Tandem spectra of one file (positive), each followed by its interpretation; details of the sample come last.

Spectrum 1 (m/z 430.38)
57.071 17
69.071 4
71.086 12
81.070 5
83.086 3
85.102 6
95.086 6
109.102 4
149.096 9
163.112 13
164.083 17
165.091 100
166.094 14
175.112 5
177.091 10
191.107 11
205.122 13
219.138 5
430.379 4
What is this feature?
Small ions: 165.091 C10H13O2+, 163.112 C11H15O+, 149.096 C10H13O+, 95.086 C7H11+, 85.102 C6H13+. Formula: undetermined. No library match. RT = 600 s

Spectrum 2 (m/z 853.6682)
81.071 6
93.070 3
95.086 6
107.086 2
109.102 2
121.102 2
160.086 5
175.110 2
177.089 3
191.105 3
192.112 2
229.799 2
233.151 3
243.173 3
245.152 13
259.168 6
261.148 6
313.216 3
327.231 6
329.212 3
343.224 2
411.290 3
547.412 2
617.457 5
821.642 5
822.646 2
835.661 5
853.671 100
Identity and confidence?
Small ions: 109.102 C8H13+, 107.086 C8H11+, 93.070 C7H9+. Formula: undetermined. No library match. RT = 600 s

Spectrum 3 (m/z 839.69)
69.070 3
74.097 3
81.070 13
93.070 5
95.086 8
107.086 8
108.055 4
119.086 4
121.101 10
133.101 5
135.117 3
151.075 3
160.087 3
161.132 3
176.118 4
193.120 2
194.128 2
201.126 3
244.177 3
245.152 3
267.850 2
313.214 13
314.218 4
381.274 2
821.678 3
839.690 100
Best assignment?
Small ions: 161.132 C12H17+, 160.087 C9H10N3+, 119.086 C9H11+, 107.086 C8H11+, 95.086 C7H11+, 93.070 C7H9+, 81.070 C6H9+, 69.070 C5H9+. Formula: undetermined. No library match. RT = 600 s

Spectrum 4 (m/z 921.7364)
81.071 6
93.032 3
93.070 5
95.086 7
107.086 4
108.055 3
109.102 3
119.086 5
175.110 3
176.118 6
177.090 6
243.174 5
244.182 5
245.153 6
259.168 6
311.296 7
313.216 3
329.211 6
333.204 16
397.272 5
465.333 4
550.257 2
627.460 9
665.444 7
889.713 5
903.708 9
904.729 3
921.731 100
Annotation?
Small ions: 108.055 C5H6N3+, 95.086 C7H11+, 93.070 C7H9+. Formula: undetermined. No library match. RT = 601 s

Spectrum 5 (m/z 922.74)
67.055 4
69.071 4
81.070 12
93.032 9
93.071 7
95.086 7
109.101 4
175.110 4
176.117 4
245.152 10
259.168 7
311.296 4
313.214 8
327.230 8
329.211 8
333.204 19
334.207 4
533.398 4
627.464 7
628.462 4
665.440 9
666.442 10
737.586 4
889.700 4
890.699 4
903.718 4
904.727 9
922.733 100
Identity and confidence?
Small ions: 109.101 C8H13+, 95.086 C7H11+, 81.070 C6H9+. Formula: undetermined. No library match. RT = 599 s

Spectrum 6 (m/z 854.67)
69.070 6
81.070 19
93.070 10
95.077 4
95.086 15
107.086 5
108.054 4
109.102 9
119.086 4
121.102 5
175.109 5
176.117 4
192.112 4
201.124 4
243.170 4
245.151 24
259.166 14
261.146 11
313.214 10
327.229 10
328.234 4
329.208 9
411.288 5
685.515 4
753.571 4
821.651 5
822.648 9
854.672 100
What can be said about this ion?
Small ions: 119.086 C9H11+, 109.102 C8H13+, 107.086 C8H11+, 95.086 C7H11+, 93.070 C7H9+, 81.070 C6H9+, 69.070 C5H9+. Formula: undetermined. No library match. RT = 598 s

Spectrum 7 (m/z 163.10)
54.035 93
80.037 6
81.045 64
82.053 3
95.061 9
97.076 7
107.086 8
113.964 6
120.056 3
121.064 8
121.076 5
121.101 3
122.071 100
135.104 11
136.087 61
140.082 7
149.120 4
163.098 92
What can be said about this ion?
Small ions: 107.086 C8H11+, 95.061 C5H7N2+, 81.045 C4H5N2+. Formula: undetermined. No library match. RT = 600 s

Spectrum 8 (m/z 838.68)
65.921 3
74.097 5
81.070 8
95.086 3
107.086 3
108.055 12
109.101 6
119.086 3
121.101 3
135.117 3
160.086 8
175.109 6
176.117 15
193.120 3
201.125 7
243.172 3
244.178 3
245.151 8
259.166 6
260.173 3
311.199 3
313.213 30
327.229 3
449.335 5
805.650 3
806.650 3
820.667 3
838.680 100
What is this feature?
Small ions: 119.086 C9H11+, 109.101 C8H13+, 107.086 C8H11+, 95.086 C7H11+, 81.070 C6H9+, 74.097 C4H12N+. Formula: undetermined. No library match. RT = 598 s

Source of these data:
Organism or sample type: Euphorbiaceae
Mass spectrometer: Q-Exactive Plus
Preparation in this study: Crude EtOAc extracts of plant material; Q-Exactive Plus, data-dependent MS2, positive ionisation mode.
Extract: ethyl acetate
Setting: New Caledonia
Material: plant crude extract
Method: Q-Exactive Plus, ddMS2, positive mode
Data set: New Caledonian Euphorbiaceae part1
Accession: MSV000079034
